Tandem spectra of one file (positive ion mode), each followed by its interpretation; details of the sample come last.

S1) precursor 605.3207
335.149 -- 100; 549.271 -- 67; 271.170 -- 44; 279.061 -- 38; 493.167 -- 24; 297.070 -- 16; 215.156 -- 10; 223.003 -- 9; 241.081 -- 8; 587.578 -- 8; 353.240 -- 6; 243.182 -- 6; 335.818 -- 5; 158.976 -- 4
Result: Composition C33H51O6P2+; not identified further. This scan alone may not settle the call. tR 73.1 min.

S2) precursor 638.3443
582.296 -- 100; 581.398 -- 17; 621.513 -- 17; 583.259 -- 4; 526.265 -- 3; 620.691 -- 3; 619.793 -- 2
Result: Candidate ion formulas, none certain: C29H52NO14+ (score 0.18, explains 43%). tR 73.1 min.

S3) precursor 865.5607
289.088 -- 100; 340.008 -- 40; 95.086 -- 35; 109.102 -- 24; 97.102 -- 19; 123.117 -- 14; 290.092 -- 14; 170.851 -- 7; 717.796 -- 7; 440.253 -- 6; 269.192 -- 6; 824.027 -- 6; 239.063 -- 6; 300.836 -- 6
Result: By mass alone: 109.102 C8H13+, 97.102 C7H13+, 95.086 C7H11+. tR 73.3 min.

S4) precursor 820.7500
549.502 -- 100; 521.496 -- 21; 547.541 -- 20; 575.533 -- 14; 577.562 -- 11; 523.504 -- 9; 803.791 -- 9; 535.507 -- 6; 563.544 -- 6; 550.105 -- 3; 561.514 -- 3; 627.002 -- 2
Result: Ion formula probably C51H98NO6+. tR 73.5 min.

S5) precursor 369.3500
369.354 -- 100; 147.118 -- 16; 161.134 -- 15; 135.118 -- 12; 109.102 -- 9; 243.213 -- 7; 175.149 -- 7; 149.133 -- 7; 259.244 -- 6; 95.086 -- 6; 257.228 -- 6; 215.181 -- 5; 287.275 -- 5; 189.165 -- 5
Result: By mass alone: 161.134 C12H17+, 149.133 C11H17+, 147.118 C11H15+, 135.118 C10H15+, 109.102 C8H13+, 95.086 C7H11+. Candidate ion formulas, none certain: C22H45N2O2+ (score 0.19, explains 73%). tR 73.8 min.

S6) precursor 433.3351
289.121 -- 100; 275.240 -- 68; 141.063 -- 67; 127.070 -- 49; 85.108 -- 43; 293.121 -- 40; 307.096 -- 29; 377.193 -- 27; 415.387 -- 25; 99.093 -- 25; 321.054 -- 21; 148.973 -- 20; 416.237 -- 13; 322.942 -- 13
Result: Ion formula probably C27H45O4+. Much of the strong signal is not assigned to this ion. tR 73.8 min.

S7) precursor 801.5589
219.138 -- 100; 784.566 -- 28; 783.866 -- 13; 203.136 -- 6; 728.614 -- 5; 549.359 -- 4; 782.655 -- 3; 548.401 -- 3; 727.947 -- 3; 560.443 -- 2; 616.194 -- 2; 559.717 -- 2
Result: [M+NH4]+ of C48H69N3O6, probably Irganox 3114, CC(C)(C)c1cc(Cn2c(=O)n(Cc3cc(C(C)(C)C)c(O)c(C(C)(C)C)c3)c(=O)n(Cc3cc(C(C)(C)C)c(O)c(C(C)(C)C)c3)c2=O)cc(C(C)(C)C)c1O. This scan alone may not settle the call. Confidence 0.71. tR 73.9 min.
Ranked candidates for C48H69N3O6 [M+NH4]+: Irganox 3114, CC(C)(C)c1cc(Cn2c(=O)n(Cc3cc(C(C)(C)C)c(O)c(C(C)(C)C)c3)c(=O)n(Cc3cc(C(C)(C)C)c(O)c(C(C)(C)C)c3)c2=O)cc(C(C)(C)C)c1O 0.71 | none of these 0.29
Assigned peaks: 219.138: C12H17N3O+•

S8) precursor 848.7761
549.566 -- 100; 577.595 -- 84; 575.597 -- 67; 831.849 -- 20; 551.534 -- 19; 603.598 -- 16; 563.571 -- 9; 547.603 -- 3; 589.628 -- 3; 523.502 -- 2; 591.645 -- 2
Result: Ion formula probably C53H102NO6+. tR 74.1 min.
Assigned peaks: 577.595: C39H77O2+ | 549.566: C37H73O2+

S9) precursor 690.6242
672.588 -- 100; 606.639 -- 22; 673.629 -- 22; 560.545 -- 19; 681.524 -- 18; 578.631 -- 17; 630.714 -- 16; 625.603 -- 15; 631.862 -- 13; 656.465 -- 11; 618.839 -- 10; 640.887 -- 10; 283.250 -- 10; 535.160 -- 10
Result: Tentatively the lipid CE 20:4 (C47H76O2, [M+NH4]+). tR 75.1 min.

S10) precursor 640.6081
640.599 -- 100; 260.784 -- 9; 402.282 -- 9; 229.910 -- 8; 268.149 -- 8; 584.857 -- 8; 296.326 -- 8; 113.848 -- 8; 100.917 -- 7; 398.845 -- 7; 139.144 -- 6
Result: Likely inorganic or metal-containing ion. Confidence 0.65. tR 75.5 min.

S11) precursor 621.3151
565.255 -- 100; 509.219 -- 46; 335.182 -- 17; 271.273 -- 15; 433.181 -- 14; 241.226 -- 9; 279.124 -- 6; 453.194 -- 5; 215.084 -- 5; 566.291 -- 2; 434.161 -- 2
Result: C33H51O7P2+; most likely C33H50O7P2 as [M+H]+. No structure assigned. This scan alone may not settle the call. Confidence 0.89. tR 75.7 min.
Ranked candidates for C33H50O7P2 [M+H]+: CC(C)(C)c1ccc(OP2OCC3(CO2)COP(=O)(Oc2ccc(C(C)(C)C)cc2C(C)(C)C)OC3)c(C(C)(C)C)c1 0.29 | CC(C)(C)c1ccc(OP2(=O)OCC3(CO2)COP(=O)(c2ccc(C(C)(C)C)cc2C(C)(C)C)OC3)c(C(C)(C)C)c1 (in silico) 0.03 | none of these 0.68
Assigned peaks: 565.255: C29H43O7P2+ (C4H8 lost) | 335.182: C26H23+ | 215.084: C10H16O3P+

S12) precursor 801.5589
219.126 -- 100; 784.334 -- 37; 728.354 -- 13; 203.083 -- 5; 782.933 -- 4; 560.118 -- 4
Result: [M+NH4]+ of C48H69N3O6; probably Irganox 3114, CC(C)(C)c1cc(Cn2c(=O)n(Cc3cc(C(C)(C)C)c(O)c(C(C)(C)C)c3)c(=O)n(Cc3cc(C(C)(C)C)c(O)c(C(C)(C)C)c3)c2=O)cc(C(C)(C)C)c1O or a near isomer. This scan alone may not settle the call. Confidence 0.70. tR 76.0 min.
Ranked candidates for C48H69N3O6 [M+NH4]+: Irganox 3114, CC(C)(C)c1cc(Cn2c(=O)n(Cc3cc(C(C)(C)C)c(O)c(C(C)(C)C)c3)c(=O)n(Cc3cc(C(C)(C)C)c(O)c(C(C)(C)C)c3)c2=O)cc(C(C)(C)C)c1O 0.33 | none of these 0.67
Assigned peaks: 219.126: C11H15N4O+ | 203.083: C11H11N2O2+

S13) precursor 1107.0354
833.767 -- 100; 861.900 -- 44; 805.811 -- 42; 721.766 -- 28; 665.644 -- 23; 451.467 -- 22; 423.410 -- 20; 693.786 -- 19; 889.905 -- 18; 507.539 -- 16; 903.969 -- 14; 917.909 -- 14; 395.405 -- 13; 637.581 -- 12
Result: Tentatively CCCCCCCCCCCCCCCCCC(=O)OC(CCCCCCCCCCC)CCCC(=O)OCC(COC(=O)CCCCCCCCCCCCCCC)OC(=O)CCCCCCCCCCCCCCC or a related isomer (C69H132O8, [M+NH4]+). tR 76.2 min.

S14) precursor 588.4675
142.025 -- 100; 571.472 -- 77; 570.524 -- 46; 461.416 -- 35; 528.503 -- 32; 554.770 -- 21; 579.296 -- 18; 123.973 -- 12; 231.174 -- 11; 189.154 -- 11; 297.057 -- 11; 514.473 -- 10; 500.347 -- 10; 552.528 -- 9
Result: Ion formula probably C36H62NO5+. tR 77.2 min.

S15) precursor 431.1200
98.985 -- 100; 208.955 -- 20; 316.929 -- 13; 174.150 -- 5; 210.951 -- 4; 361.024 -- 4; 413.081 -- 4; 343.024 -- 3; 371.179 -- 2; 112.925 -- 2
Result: Candidate ion formulas, none certain: C16H24NaO12+ (score 0.49, explains 53%). tR 78.4 min.

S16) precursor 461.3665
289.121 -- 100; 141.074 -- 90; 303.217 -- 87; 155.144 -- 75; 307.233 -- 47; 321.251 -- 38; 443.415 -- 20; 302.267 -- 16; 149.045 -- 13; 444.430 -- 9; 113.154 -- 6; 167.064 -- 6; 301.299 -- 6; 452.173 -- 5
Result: Ion formula probably C29H49O4+. Much of the strong signal is not assigned to this ion. tR 78.8 min.

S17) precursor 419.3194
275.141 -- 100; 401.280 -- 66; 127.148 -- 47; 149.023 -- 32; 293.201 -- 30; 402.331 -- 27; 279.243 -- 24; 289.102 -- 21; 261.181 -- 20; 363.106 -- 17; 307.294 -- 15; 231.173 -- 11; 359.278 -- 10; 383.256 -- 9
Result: Ion formula probably C26H43O4+. Much of the strong signal is not assigned to this ion. tR 78.9 min.

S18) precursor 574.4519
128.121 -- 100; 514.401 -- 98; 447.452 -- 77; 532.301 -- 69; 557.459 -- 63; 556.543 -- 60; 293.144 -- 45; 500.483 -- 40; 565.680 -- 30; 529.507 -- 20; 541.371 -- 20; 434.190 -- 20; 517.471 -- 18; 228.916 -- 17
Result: Ion formula probably C35H60NO5+. tR 79.3 min.

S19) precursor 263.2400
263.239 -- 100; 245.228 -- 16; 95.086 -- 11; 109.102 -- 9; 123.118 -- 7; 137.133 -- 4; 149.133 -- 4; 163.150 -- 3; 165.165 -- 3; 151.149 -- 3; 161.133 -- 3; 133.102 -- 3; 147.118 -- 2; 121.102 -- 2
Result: Likely the lipid FA 18:2 (C18H32O2, [M+H-H2O]+). Confidence 0.71. tR 79.8 min.
Assigned peaks: 263.239: C18H31O+ precursor | 245.228: C18H29+ (H2O lost) | 165.165: C12H21+ (C6H10O lost) | 163.150: C12H19+ | 161.133: C12H17+ | 151.149: C11H19+ | 149.133: C11H17+ | 147.118: C11H15+ | 137.133: C10H17+ | 133.102: C10H13+ | 123.118: C9H15+ | 121.102: C9H13+ | 109.102: C8H13+ | 95.086: C7H11+

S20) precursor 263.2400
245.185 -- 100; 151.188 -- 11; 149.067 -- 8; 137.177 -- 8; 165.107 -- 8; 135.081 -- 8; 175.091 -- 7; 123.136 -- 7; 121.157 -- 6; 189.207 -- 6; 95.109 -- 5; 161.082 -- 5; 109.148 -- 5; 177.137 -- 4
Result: Composition C18H31O+; not identified further. This scan alone may not settle the call. Much of the strong signal is not assigned to this ion. tR 81.0 min.

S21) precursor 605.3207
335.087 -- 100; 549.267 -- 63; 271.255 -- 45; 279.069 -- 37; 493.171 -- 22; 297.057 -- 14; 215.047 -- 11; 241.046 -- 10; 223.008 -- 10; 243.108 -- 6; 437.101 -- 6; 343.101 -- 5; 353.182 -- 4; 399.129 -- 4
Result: Composition C33H51O6P2+; not identified further. This scan alone may not settle the call. tR 81.8 min.

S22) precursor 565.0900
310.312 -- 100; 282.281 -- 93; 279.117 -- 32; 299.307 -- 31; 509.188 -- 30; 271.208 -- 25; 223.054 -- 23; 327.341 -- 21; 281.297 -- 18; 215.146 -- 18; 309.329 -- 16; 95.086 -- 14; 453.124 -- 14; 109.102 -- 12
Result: By mass alone: 109.102 C8H13+, 95.086 C7H11+. tR 82.2 min.

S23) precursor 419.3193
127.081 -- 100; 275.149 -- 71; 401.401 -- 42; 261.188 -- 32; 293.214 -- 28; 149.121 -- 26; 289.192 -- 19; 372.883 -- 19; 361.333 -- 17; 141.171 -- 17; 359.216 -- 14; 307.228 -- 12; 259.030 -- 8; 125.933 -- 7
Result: Ion formula probably C26H43O4+. Much of the strong signal is not assigned to this ion. tR 82.3 min.

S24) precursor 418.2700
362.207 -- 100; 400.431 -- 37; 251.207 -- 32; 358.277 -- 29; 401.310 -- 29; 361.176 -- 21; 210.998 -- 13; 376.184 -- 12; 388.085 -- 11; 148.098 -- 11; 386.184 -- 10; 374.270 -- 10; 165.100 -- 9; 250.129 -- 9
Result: Losses from the precursor: C4H8 to 362.207. By mass alone: 148.098 C6H14NO3+. tR 82.4 min.

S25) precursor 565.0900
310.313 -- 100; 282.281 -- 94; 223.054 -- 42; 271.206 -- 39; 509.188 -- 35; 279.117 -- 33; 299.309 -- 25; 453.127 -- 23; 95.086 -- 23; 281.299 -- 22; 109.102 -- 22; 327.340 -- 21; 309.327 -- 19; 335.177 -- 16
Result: By mass alone: 109.102 C8H13+, 95.086 C7H11+. tR 83.3 min.

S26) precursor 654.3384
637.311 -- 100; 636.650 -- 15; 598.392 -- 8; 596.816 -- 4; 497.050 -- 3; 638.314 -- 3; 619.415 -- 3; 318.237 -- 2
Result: Losses from the precursor: NH3 to 637.311. Candidate ion formulas, none certain: C42H44N3O4+ (score 0.54, explains 35%); C36H46F2N3O6+ (score 0.10, explains 38%). tR 84.6 min.

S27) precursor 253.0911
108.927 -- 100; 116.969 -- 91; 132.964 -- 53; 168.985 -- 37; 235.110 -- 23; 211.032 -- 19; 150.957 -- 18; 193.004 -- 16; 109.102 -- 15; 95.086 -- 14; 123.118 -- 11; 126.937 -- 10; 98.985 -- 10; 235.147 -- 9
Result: By mass alone: 123.118 C9H15+, 109.102 C8H13+, 95.086 C7H11+. tR 84.9 min.

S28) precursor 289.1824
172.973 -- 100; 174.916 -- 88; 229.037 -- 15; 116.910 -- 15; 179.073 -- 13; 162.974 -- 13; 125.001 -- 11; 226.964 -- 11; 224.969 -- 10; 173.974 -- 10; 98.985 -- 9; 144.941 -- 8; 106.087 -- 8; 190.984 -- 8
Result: Not annotated. tR 87.5 min.

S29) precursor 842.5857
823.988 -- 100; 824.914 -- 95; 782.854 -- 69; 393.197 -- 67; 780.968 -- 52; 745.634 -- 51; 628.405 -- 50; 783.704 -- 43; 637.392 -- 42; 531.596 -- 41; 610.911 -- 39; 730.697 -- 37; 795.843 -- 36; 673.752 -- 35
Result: Ion formula probably C50H76N5O6+. Another ion of the same compound would help confirm this. tR 87.6 min.

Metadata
Organism: Mus musculus
Instrument: LTQ Orbitrap Velos
Preparation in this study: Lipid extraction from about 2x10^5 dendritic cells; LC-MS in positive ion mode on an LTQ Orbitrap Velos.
Treatment: West Nile virus wild type (WNV-NY)
Method: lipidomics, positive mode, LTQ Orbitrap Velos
Material: dendritic cells
Time: 24 h
Study: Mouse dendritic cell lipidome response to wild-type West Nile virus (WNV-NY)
